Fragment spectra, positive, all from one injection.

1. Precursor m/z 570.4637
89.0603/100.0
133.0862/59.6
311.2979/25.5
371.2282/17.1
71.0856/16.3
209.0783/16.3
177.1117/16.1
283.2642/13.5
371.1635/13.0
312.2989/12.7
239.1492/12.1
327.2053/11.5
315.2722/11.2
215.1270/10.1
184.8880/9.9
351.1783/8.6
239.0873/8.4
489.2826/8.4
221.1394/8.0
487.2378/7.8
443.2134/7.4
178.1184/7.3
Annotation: By mass alone: 89.0603 C4H9O2+, 71.0856 C5H11+. Retention 45.4 min.

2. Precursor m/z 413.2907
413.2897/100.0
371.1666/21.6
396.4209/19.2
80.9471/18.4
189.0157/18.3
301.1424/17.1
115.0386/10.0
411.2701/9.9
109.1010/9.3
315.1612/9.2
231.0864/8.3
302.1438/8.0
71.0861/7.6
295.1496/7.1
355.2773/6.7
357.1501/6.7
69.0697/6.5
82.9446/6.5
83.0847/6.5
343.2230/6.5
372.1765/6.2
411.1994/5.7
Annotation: By mass alone: 115.0386 C5H7O3+, 109.1010 C8H13+, 83.0847 C6H11+, 71.0861 C5H11+, 69.0697 C5H9+. Retention 45.4 min.

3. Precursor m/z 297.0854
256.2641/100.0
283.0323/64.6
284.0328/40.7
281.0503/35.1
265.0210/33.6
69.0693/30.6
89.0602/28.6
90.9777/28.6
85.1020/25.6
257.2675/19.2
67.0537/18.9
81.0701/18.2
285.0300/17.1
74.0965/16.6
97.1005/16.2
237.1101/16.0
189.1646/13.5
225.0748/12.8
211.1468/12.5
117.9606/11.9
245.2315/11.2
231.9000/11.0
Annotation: By mass alone: 89.0602 C4H9O2+, 85.1020 C6H13+, 81.0701 C6H9+, 74.0965 C4H12N+, 69.0693 C5H9+, 67.0537 C5H7+. Retention 45.5 min.

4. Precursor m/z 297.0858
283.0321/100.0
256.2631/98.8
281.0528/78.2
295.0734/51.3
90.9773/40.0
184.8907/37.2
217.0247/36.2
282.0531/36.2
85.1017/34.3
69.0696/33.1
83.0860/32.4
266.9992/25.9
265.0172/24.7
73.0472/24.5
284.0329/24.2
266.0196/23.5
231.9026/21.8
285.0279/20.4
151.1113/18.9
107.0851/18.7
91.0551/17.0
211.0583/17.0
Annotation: By mass alone: 107.0851 C8H11+, 91.0551 C7H7+, 85.1017 C6H13+, 83.0860 C6H11+, 69.0696 C5H9+. Retention 45.5 min.

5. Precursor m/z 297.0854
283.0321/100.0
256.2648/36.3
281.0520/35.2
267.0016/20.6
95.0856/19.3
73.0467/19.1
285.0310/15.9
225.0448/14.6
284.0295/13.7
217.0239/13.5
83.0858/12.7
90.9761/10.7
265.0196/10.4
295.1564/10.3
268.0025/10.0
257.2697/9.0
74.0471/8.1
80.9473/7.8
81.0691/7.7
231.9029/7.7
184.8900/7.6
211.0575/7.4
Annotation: By mass alone: 95.0856 C7H11+, 83.0858 C6H11+. Retention 45.6 min.

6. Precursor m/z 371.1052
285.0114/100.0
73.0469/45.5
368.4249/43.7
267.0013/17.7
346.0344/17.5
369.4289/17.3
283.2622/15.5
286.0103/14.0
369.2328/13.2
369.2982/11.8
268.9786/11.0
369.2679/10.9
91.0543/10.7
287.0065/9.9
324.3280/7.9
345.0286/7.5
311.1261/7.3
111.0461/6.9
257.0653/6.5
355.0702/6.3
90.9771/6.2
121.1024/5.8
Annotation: By mass alone: 121.1024 C9H13+, 91.0543 C7H7+. Retention 45.6 min.

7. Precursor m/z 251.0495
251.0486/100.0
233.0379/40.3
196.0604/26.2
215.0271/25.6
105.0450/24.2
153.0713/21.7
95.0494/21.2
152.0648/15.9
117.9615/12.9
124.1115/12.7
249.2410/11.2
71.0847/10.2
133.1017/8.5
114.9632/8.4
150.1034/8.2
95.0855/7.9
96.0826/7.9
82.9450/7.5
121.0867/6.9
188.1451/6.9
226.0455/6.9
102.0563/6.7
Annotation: By mass alone: 105.0450 C6H5N2+. Retention 45.6 min.

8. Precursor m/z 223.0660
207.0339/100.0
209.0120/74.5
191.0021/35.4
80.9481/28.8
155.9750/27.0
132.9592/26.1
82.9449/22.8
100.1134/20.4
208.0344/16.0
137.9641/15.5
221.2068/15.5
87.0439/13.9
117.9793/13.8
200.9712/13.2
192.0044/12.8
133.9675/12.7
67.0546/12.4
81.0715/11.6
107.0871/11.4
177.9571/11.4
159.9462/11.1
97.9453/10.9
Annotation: Unknown. Retention 45.6 min.

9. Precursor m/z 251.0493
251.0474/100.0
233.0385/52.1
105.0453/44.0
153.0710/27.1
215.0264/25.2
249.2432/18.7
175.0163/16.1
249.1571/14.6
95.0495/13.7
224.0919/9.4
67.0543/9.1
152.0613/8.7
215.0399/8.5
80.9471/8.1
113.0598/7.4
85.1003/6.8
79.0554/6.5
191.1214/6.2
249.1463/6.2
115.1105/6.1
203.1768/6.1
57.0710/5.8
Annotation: Neutral losses: H2O to 233.0385. By mass alone: 79.0554 C6H7+, 67.0543 C5H7+. Retention 45.6 min.

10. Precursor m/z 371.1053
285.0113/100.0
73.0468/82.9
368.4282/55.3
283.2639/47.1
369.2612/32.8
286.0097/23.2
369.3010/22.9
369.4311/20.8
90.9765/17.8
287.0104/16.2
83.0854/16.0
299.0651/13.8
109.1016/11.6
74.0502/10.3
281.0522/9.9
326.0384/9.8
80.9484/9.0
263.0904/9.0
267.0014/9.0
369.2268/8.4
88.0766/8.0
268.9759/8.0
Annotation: By mass alone: 109.1016 C8H13+, 88.0766 C4H10NO+, 83.0854 C6H11+. Retention 45.6 min.

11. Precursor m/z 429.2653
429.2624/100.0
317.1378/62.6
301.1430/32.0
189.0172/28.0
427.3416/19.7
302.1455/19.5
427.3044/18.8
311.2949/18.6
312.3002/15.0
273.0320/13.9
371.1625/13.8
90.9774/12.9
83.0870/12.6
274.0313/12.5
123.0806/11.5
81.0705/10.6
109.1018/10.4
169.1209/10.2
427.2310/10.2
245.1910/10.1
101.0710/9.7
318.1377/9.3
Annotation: By mass alone: 109.1018 C8H13+, 101.0710 C4H9N2O+, 81.0705 C6H9+. Retention 45.7 min.

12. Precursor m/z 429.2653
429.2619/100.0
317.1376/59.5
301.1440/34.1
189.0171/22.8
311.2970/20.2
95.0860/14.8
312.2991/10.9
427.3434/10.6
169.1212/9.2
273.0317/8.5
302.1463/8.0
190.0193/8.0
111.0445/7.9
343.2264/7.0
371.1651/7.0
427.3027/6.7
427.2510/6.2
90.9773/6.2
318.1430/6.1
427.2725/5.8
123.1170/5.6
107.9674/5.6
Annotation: Best ion formula, uncertain: C27H33N4O+. Retention 45.7 min.

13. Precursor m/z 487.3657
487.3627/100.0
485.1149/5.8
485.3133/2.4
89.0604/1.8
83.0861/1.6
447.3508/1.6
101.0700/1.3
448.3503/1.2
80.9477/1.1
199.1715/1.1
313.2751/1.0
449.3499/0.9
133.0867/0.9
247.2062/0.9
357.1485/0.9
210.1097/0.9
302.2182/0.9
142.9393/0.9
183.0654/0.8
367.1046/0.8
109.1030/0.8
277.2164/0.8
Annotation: By mass alone: 133.0867 C6H13O3+, 89.0604 C4H9O2+, 83.0861 C6H11+. Retention 45.7 min.

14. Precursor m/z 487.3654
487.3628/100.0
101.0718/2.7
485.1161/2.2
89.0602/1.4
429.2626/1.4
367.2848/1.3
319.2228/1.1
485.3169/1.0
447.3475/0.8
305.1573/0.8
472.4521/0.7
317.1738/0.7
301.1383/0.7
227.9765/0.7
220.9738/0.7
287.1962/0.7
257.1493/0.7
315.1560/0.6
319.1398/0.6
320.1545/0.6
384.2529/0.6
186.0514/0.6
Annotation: By mass alone: 101.0718 C4H9N2O+, 89.0602 C4H9O2+. Retention 45.7 min.

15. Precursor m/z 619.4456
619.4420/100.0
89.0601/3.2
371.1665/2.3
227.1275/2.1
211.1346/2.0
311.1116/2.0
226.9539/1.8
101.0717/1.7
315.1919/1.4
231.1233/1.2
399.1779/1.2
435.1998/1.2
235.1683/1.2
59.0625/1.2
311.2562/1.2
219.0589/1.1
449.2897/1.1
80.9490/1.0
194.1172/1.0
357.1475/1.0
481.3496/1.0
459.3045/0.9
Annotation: By mass alone: 101.0717 C4H9N2O+, 89.0601 C4H9O2+. Retention 45.7 min.

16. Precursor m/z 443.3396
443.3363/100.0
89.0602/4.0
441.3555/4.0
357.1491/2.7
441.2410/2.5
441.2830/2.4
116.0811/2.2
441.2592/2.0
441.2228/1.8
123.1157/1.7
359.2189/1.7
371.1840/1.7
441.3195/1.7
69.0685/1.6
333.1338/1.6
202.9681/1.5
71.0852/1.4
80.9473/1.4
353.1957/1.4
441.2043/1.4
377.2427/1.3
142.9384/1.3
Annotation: By mass alone: 116.0811 C4H10N3O+, 89.0602 C4H9O2+, 71.0852 C5H11+. Retention 45.8 min.

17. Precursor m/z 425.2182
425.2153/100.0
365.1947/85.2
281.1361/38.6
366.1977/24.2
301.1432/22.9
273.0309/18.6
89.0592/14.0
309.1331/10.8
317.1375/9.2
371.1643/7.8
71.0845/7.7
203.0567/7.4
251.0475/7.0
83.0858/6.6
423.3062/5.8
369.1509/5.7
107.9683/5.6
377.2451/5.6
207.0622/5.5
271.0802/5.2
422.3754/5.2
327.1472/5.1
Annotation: By mass alone: 89.0592 C4H9O2+, 83.0858 C6H11+. Retention 45.9 min.

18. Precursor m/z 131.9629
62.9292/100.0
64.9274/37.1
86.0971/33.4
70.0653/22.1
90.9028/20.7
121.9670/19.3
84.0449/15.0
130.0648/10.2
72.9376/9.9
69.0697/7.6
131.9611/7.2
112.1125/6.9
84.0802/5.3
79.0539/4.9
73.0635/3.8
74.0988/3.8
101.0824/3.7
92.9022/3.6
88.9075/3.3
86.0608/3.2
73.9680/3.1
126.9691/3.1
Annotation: Reads as inorganic or metal-containing ion. Estimated probability 0.80. Retention 46.0 min.

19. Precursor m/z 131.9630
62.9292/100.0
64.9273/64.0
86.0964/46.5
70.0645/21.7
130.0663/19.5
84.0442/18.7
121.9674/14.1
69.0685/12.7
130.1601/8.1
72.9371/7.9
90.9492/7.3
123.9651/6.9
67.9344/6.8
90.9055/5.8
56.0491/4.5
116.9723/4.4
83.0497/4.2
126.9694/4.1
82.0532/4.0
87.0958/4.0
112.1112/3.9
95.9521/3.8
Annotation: Reads as inorganic or metal-containing ion. Estimated probability 0.80. Retention 46.1 min.

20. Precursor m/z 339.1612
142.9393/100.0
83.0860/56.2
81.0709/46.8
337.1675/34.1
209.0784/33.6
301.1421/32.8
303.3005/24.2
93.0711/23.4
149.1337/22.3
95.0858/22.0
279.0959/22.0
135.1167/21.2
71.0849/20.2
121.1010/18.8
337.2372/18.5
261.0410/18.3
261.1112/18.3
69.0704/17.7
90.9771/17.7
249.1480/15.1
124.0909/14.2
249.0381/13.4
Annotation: By mass alone: 149.1337 C11H17+, 135.1167 C10H15+, 121.1010 C9H13+, 95.0858 C7H11+, 93.0711 C7H9+, 83.0860 C6H11+, 81.0709 C6H9+, 71.0849 C5H11+, 69.0704 C5H9+. Retention 46.1 min.

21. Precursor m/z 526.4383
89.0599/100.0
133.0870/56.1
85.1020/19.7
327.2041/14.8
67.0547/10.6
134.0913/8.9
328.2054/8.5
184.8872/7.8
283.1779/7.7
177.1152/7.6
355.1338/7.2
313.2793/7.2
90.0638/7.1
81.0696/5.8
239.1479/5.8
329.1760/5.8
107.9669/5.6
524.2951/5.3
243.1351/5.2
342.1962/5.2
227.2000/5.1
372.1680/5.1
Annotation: By mass alone: 133.0870 C6H13O3+, 89.0599 C4H9O2+, 85.1020 C6H13+, 81.0696 C6H9+, 67.0547 C5H7+. Retention 46.1 min.

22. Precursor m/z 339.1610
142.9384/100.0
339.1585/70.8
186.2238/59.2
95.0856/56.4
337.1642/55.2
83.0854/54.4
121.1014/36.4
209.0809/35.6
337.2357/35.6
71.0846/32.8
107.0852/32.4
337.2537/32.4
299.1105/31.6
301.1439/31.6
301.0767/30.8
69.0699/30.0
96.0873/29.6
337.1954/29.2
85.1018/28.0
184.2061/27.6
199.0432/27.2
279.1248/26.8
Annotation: By mass alone: 121.1014 C9H13+, 107.0852 C8H11+, 95.0856 C7H11+, 85.1018 C6H13+, 83.0854 C6H11+, 71.0846 C5H11+, 69.0699 C5H9+. Retention 46.1 min.

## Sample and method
Instrument: maXis
Study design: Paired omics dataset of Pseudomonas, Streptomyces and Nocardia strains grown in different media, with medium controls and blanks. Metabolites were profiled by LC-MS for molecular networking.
Run type: blank
Dataset: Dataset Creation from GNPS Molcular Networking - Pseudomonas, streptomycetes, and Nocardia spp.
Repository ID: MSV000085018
